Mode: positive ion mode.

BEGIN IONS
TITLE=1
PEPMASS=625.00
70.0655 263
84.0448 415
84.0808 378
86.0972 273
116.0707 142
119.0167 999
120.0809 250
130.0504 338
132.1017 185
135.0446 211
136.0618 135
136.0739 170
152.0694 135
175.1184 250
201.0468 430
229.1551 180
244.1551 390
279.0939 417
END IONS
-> Reads as inorganic or metal-containing ion. This scan alone may not settle the call. (p = 0.78). Elutes at 56 s.

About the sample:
Source given for the study: cover crops
Sample: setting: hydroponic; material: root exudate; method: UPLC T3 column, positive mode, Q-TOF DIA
Dataset: CoverCrop RootExudates LCMS/MS DIA
Tags: cover crops, root exudates
